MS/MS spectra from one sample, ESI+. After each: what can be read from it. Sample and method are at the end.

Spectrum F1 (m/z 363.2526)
{{57.0704, 23} (C4H9+); {69.0703, 17} (C5H9+); {81.0701, 24} (C6H9+); {83.0858, 28} (C6H11+); {95.0857, 24} (C7H11+); {107.0855, 18} (C8H11+); {109.1013, 23} (C8H13+); {111.0806, 15} (C7H11O+); {121.1011, 15}; {151.0968, 25} (C6H15O4+); {175.0970, 36} (C8H15O4+); {209.1174, 60} (C12H17O3+); {327.2542, 18}; {363.2514, 100} (C22H35O4+ (precursor))}
Assignment: Likely formula C22H34O4 ([M+H]+, ion C22H35O4+). (p = 0.78). Retention time: 4.0 min.

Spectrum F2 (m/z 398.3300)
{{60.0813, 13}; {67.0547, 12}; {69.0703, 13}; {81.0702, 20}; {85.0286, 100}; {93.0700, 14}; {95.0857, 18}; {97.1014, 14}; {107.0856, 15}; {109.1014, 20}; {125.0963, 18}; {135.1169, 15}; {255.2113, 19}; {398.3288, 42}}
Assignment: Fragments with one fitting formula: 135.1169 C10H15+, 109.1014 C8H13+, 107.0856 C8H11+, 97.1014 C7H13+, 95.0857 C7H11+, 93.0700 C7H9+, 85.0286 C4H5O2+, 81.0702 C6H9+, 69.0703 C5H9+, 67.0547 C5H7+, 60.0813 C3H10N+. Retention time: 4.1 min.

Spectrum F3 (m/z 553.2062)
{{57.0704, 10} (C4H9+); {71.0859, 11} (C5H11+); {85.1014, 6} (C6H13+); {89.0599, 38} (C4H9O2+); {97.1014, 9} (C7H13+); {111.1169, 8} (C8H15+); {125.0963, 6} (C8H13O+); {133.0860, 21} (C6H13O3+); {149.0599, 6} (C9H9O2+); {177.1126, 8} (C8H17O4+); {193.1226, 12} (C12H17O2+); {333.0947, 36} (C15H18NaO7+); {431.1677, 16}; {553.2049, 100} (C28H34NaO10+ (precursor))}
Assignment: Best ion formula, uncertain: C28H34NaO10+. A better scan would help confirm this. (p = 0.55). Retention time: 4.3 min.

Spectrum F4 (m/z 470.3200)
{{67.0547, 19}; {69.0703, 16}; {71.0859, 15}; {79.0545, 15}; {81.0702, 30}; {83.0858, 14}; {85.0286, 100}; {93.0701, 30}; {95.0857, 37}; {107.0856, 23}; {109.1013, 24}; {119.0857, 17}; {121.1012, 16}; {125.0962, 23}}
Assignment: Fragments with one fitting formula: 119.0857 C9H11+, 109.1013 C8H13+, 107.0856 C8H11+, 95.0857 C7H11+, 93.0701 C7H9+, 85.0286 C4H5O2+, 83.0858 C6H11+, 81.0702 C6H9+, 79.0545 C6H7+, 71.0859 C5H11+, 69.0703 C5H9+, 67.0547 C5H7+. Retention time: 4.1 min.

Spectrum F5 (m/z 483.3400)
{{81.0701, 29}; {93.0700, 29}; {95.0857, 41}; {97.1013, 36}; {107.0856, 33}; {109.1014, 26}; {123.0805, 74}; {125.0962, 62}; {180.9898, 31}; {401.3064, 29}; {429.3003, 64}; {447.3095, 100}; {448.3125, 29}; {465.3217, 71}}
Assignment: Fragments with one fitting formula: 109.1014 C8H13+, 107.0856 C8H11+, 97.1013 C7H13+, 95.0857 C7H11+, 93.0700 C7H9+, 81.0701 C6H9+. Retention time: 4.0 min.

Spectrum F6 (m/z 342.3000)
{{57.0705, 19} (C4H9+); {69.0703, 22} (C5H9+); {71.0859, 19} (C5H11+); {81.0702, 39} (C6H9+); {83.0857, 18} (C6H11+); {93.0700, 21} (C7H9+); {95.0857, 36} (C7H11+); {97.1011, 20} (C7H13+); {105.0336, 76} (C7H5O+); {107.0857, 20} (C8H11+); {109.1014, 27} (C8H13+); {121.1014, 22}; {133.1017, 16} (C10H13+); {163.0757, 100}}
Assignment: Composition C20H40NO3+; not identified further. (p = 1.00). Retention time: 4.2 min.

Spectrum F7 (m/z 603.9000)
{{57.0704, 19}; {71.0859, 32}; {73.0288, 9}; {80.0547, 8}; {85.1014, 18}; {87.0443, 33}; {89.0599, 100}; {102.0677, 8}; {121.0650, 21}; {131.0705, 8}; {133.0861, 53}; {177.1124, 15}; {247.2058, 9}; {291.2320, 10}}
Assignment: Fragments with one fitting formula: 89.0599 C4H9O2+, 87.0443 C4H7O2+, 85.1014 C6H13+, 73.0288 C3H5O2+, 71.0859 C5H11+, 57.0704 C4H9+. Retention time: 4.3 min.

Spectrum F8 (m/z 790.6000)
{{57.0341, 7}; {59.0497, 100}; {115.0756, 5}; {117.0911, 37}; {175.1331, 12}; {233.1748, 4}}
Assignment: Fragments with one fitting formula: 59.0497 C3H7O+, 57.0341 C3H5O+. Retention time: 4.1 min.

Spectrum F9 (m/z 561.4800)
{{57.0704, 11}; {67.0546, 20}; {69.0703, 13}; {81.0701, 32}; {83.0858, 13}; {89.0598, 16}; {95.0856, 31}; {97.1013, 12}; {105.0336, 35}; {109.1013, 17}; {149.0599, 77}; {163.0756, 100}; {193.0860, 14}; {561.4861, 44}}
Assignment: Fragments with one fitting formula: 109.1013 C8H13+, 97.1013 C7H13+, 95.0856 C7H11+, 89.0598 C4H9O2+, 83.0858 C6H11+, 81.0701 C6H9+, 69.0703 C5H9+, 67.0546 C5H7+, 57.0704 C4H9+. Tentative formulas, best first: C31H65N2O6+ 0.14. Retention time: 4.4 min.

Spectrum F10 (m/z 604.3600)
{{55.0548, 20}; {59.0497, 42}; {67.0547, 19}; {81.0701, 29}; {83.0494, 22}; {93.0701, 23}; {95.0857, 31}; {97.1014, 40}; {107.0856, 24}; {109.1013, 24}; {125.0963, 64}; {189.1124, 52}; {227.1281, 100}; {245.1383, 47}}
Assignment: Fragments with one fitting formula: 109.1013 C8H13+, 107.0856 C8H11+, 97.1014 C7H13+, 95.0857 C7H11+, 93.0701 C7H9+, 81.0701 C6H9+, 67.0547 C5H7+, 59.0497 C3H7O+, 55.0548 C4H7+. Tentative formulas, best first: C30H55NO9P+ 0.24. Retention time: 4.0 min.

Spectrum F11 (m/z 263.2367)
{{57.0705, 26} (C4H9+); {67.0547, 43} (C5H7+); {81.0701, 76} (C6H9+); {93.0701, 29} (C7H9+); {95.0857, 67} (C7H11+); {107.0856, 28} (C8H11+); {109.1014, 58} (C8H13+); {121.1015, 31}; {123.1169, 30} (C9H15+); {133.1013, 37} (C10H13+); {135.1170, 27} (C10H15+); {161.1328, 27} (C12H17+); {245.2265, 81} (C18H29+); {263.2369, 100} (C18H31O+ (precursor))}
Assignment: Composition C18H31O+; not identified further. (p = 1.00). Retention time: 3.9 min.

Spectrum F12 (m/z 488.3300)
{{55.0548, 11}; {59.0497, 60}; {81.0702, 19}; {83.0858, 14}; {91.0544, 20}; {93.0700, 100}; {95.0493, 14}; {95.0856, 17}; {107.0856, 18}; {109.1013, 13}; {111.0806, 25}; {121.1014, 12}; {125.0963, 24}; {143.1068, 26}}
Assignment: Fragments with one fitting formula: 109.1013 C8H13+, 107.0856 C8H11+, 95.0856 C7H11+, 93.0700 C7H9+, 91.0544 C7H7+, 83.0858 C6H11+, 81.0702 C6H9+, 59.0497 C3H7O+, 55.0548 C4H7+. Retention time: 4.2 min.

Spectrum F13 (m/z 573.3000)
{{57.0705, 15} (C4H9+); {59.0497, 14} (C3H7O+); {71.0859, 14} (C5H11+); {81.0702, 11} (C6H9+); {83.0858, 8} (C6H11+); {85.1014, 9} (C6H13+); {95.0856, 12} (C7H11+); {97.1013, 6} (C7H13+); {98.9843, 9} (H4O4P+); {109.1014, 14} (C8H13+); {125.0962, 8} (C8H13O+); {155.0106, 31} (C3H8O5P+); {313.2734, 100} (C19H37O3+); {314.2768, 23}}
Assignment: Probably LPI 16:0, C25H49O12P, as [M+H]+. (p = 0.74). Retention time: 4.1 min.

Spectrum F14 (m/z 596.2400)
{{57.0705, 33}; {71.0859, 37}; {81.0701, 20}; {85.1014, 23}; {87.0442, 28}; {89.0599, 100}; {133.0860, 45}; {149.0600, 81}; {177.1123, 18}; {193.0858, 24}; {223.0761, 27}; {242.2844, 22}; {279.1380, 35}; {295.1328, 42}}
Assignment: Fragments with one fitting formula: 89.0599 C4H9O2+, 87.0442 C4H7O2+, 85.1014 C6H13+, 81.0701 C6H9+, 71.0859 C5H11+, 57.0705 C4H9+. Tentative formulas, best first: C21H42NO18+ 0.12. Retention time: 4.2 min.

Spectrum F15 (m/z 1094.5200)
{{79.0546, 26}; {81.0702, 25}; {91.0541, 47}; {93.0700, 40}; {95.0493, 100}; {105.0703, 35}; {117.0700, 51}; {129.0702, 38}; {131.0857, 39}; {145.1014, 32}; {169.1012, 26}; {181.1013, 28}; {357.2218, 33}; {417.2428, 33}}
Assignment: Fragments with one fitting formula: 169.1012 C13H13+, 145.1014 C11H13+, 131.0857 C10H11+, 129.0702 C10H9+, 117.0700 C9H9+, 105.0703 C8H9+, 93.0700 C7H9+, 91.0541 C7H7+, 81.0702 C6H9+, 79.0546 C6H7+. Retention time: 3.9 min.

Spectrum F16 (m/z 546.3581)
{{81.0701, 63} (C6H9+); {83.0857, 59} (C6H11+); {93.0700, 66} (C7H9+); {95.0857, 77} (C7H11+); {97.1013, 52} (C7H13+); {99.0442, 50} (C5H7O2+); {99.0807, 50} (C6H11O+); {107.0857, 71} (C8H11+); {109.1013, 62} (C8H13+); {121.1014, 50}; {125.0962, 100} (C8H13O+); {213.1123, 91} (C11H17O4+); {227.1282, 69} (C12H19O4+); {281.2109, 61} (C17H29O3+)}
Assignment: Best ion formula, uncertain: C28H53NO7P+. A better scan would help confirm this. (p = 0.77). Retention time: 4.0 min.

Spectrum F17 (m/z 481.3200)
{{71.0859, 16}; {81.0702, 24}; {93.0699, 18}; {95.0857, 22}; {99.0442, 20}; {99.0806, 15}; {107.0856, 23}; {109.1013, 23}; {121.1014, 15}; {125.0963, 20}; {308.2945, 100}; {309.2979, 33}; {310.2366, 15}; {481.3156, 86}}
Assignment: Fragments with one fitting formula: 109.1013 C8H13+, 107.0856 C8H11+, 95.0857 C7H11+, 93.0699 C7H9+, 81.0702 C6H9+, 71.0859 C5H11+. Retention time: 4.1 min.

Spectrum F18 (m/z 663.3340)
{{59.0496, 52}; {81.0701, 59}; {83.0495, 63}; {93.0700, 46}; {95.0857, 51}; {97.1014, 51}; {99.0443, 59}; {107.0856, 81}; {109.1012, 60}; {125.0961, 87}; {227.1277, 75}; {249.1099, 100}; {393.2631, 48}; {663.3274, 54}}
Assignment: Fragments with one fitting formula: 109.1012 C8H13+, 107.0856 C8H11+, 97.1014 C7H13+, 95.0857 C7H11+, 93.0700 C7H9+, 81.0701 C6H9+, 59.0496 C3H7O+. Tentative formulas, best first: C30H51N2O14+ 0.08. Retention time: 3.9 min.

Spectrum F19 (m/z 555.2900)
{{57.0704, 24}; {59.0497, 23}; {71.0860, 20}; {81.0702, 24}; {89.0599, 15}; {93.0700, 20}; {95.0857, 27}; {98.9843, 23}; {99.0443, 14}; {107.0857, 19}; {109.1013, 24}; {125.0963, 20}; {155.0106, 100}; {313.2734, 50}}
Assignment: Fragments with one fitting formula: 109.1013 C8H13+, 107.0857 C8H11+, 95.0857 C7H11+, 93.0700 C7H9+, 89.0599 C4H9O2+, 81.0702 C6H9+, 71.0860 C5H11+, 59.0497 C3H7O+, 57.0704 C4H9+. Tentative formulas, best first: C25H48O11P+ 0.10. Retention time: 4.1 min.

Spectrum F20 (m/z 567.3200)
{{81.0702, 75} (C6H9+); {89.0598, 75} (C4H9O2+); {93.0701, 63} (C7H9+); {95.0496, 46} (C6H7O+); {95.0858, 78} (C7H11+); {97.1016, 46} (C7H13+); {99.0444, 62} (C5H7O2+); {107.0856, 77} (C8H11+); {109.0647, 46} (C7H9O+); {109.1014, 73} (C8H13+); {125.0963, 98} (C8H13O+); {133.1013, 60} (C10H13+); {227.1279, 60} (C12H19O4+); {567.3192, 100} (C30H47O10+ (precursor))}
Assignment: Best ion formula, uncertain: C30H47O10+. A better scan would help confirm this. (p = 0.50). Retention time: 4.0 min.

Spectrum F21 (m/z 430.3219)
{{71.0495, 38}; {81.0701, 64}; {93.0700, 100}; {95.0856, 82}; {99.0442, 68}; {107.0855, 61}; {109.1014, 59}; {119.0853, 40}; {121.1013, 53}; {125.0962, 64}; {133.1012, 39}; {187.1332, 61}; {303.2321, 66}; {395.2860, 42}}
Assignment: Mass differences fit H2O + NH3 to 395.2860. Fragments with one fitting formula: 133.1012 C10H13+, 119.0853 C9H11+, 109.1014 C8H13+, 107.0855 C8H11+, 95.0856 C7H11+, 93.0700 C7H9+, 81.0701 C6H9+. Retention time: 4.0 min.

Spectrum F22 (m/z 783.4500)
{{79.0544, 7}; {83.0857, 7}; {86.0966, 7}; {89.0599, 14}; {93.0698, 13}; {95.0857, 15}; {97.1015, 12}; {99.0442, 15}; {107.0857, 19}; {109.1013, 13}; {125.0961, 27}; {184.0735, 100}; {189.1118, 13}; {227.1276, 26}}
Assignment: Fragments with one fitting formula: 109.1013 C8H13+, 107.0857 C8H11+, 97.1015 C7H13+, 95.0857 C7H11+, 93.0698 C7H9+, 89.0599 C4H9O2+, 86.0966 C5H12N+, 83.0857 C6H11+, 79.0544 C6H7+. Retention time: 3.9 min.

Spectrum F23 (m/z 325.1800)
{{57.0704, 37} (C4H9+); {67.0547, 31} (C5H7+); {81.0702, 46} (C6H9+); {95.0856, 45} (C7H11+); {109.1014, 31} (C8H13+); {121.1015, 27}; {138.9791, 38} (C2H4O5P+); {156.9899, 100} (C2H6O6P+); {167.0860, 32} (C13H11+); {179.0855, 42}; {195.0808, 30}; {213.0526, 48} (C6H14O6P+); {223.0757, 56}; {233.0601, 47}}
Assignment: Likely formula C14H29O6P ([M+H]+, ion C14H30O6P+). A better scan would help confirm this. (p = 0.78). Retention time: 4.2 min.

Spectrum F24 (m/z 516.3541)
{{67.0547, 44} (C5H7+); {69.0703, 44} (C5H9+); {81.0701, 60} (C6H9+); {89.0598, 57}; {93.0700, 100} (C7H9+); {95.0857, 73} (C7H11+); {99.0442, 43} (C5H7O2+); {107.0857, 65} (C8H11+); {109.1013, 54} (C8H13+); {111.0807, 43} (C7H11O+); {121.1013, 43}; {123.0805, 45} (C8H11O+); {125.0963, 69} (C8H13O+); {143.1066, 42} (C8H15O2+)}
Assignment: Best ion formula, uncertain: C27H50NO8+. This ion alone may not settle the call. (p = 0.58). Retention time: 4.2 min.

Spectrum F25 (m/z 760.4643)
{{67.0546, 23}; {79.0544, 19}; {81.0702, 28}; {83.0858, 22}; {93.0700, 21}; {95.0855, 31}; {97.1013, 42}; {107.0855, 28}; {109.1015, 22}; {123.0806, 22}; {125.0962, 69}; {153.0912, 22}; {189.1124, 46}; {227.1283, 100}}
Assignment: Fragments with one fitting formula: 109.1015 C8H13+, 107.0855 C8H11+, 97.1013 C7H13+, 95.0855 C7H11+, 93.0700 C7H9+, 83.0858 C6H11+, 81.0702 C6H9+, 79.0544 C6H7+, 67.0546 C5H7+. Retention time: 4.1 min.

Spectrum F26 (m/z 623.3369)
{{67.0547, 17} (C5H7+); {81.0701, 20} (C6H9+); {83.0857, 19} (C6H11+); {95.0856, 19} (C7H11+); {97.1014, 23} (C7H13+); {107.0855, 22} (C8H11+); {109.1013, 19} (C8H13+); {125.0962, 43} (C8H13O+); {209.1151, 55} (C10H18NaO3+); {211.0944, 32} (C9H16NaO4+); {227.1279, 34} (C12H19O4+); {435.2353, 31}; {437.2140, 19} (C21H34NaO8+); {623.3402, 100} (C31H52NaO11+ (precursor))}
Assignment: Likely formula C31H52O11 ([M+Na]+, ion C31H52NaO11+). A better scan would help confirm this. (p = 0.76). Retention time: 3.9 min.

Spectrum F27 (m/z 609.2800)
{{81.0701, 50} (C6H9+); {93.0700, 46} (C7H9+); {95.0856, 57} (C7H11+); {107.0492, 100} (C7H7O+); {107.0856, 46} (C8H11+); {125.0963, 59} (C8H13O+); {145.0648, 43} (C10H9O+); {187.1113, 45} (C13H15O+); {251.1067, 58} (C17H15O2+); {253.0863, 40} (C16H13O3+); {279.1375, 83} (C19H19O2+); {293.1160, 69} (C19H17O3+); {295.1317, 96} (C19H19O3+); {447.3488, 39}}
Assignment: Likely formula C38H40O7 ([M+H]+, ion C38H41O7+). (p = 0.76). Retention time: 4.0 min.

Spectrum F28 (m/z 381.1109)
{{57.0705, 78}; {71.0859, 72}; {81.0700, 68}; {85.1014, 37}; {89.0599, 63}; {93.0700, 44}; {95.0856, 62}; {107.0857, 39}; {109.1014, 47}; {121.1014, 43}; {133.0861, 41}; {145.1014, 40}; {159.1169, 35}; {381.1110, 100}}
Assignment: Fragments with one fitting formula: 159.1169 C12H15+, 145.1014 C11H13+, 109.1014 C8H13+, 107.0857 C8H11+, 95.0856 C7H11+, 93.0700 C7H9+, 89.0599 C4H9O2+, 85.1014 C6H13+, 81.0700 C6H9+, 71.0859 C5H11+, 57.0705 C4H9+. Tentative formulas, best first: C17H21N2O6S+ 0.29. Retention time: 4.3 min.

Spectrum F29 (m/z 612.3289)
{{95.0858, 47} (C7H11+); {99.0443, 47} (C5H7O2+); {107.0493, 87} (C7H7O+); {107.0858, 48} (C8H11+); {123.0442, 80} (C7H7O2+); {125.0961, 58} (C8H13O+); {133.0649, 50} (C9H9O+); {149.0598, 52} (C9H9O2+); {187.1118, 100} (C13H15O+); {263.1427, 49} (C19H19O+); {279.1378, 76} (C19H19O2+); {395.2006, 43} (C28H27O2+); {559.2848, 100} (C38H39O4+); {560.2923, 46} (C38H40O4+•)}
Assignment: Likely formula C38H42O6 ([M+NH4]+, ion C38H46NO6+). A better scan would help confirm this. (p = 0.87). Retention time: 4.0 min.

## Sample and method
Organism: Homo sapiens
MS platform: Q Exactive
Method: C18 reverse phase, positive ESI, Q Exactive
Extract: ethanol-water (9:1)
Time: day 4
Material: feces
Keywords: SEED, untargeted metabolomics, fecal
MassIVE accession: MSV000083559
